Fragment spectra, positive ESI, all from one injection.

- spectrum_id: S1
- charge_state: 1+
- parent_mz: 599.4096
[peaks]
109.1013 100 = C8H13+
119.0856 51 = C9H11+
95.0856 48 = C7H11+
121.1012 47 = C9H13+
107.0856 46 = C8H11+
145.1014 46 = C11H13+
81.0702 42 = C6H9+
221.1574 41
93.0701 40 = C7H9+
165.1274 39 = C11H17O+
133.1013 38 = C10H13+
157.1013 37 = C12H13+
105.0700 33 = C8H9+
123.1170 27 = C9H15+
Assignment: Ion formula C40H55O4+; adduct and structure open. A better scan would help confirm this. Retention time: 6.0 min.

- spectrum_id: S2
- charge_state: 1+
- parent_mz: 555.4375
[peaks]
254.1387 100 = C13H20NO4+
236.1283 89 = C13H18NO3+
190.1228 25 = C12H16NO+
255.1421 16
237.1317 15
208.1336 13 = C12H18NO2+
163.1119 11 = C11H15O+
366.2645 9 = C21H36NO4+
181.1224 7 = C11H17O2+
209.1174 7 = C12H17O3+
162.1279 6 = C11H16N+
145.1013 6 = C11H13+
218.1178 6 = C13H16NO2+
121.1012 5 = C9H13+
Assignment: Ion formula probably C31H59N2O6+. Retention time: 5.9 min.

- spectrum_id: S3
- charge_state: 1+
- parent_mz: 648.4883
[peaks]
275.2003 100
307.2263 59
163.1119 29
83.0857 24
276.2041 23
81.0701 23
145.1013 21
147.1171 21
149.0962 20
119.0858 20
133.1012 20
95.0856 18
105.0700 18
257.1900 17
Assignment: By mass alone: 163.1119 C11H15O+, 149.0962 C10H13O+, 147.1171 C11H15+, 145.1013 C11H13+, 133.1012 C10H13+, 119.0858 C9H11+, 105.0700 C8H9+, 95.0856 C7H11+, 83.0857 C6H11+, 81.0701 C6H9+. Ranked ion formulas (unconfirmed): C35H70NO7S+ (score 0.10, explains 95%). Retention time: 5.9 min.

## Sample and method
Sample origin: Zea mays
Acquired on: Q-Exactive
Preparation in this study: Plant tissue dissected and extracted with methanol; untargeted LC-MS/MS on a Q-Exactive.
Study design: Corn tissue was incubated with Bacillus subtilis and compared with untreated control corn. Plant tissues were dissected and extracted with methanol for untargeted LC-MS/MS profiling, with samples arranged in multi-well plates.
Material: corn plant tissue
Extract: methanol
Treatment: untreated control
Title: Corn-Bacillus Interaction V
Keywords: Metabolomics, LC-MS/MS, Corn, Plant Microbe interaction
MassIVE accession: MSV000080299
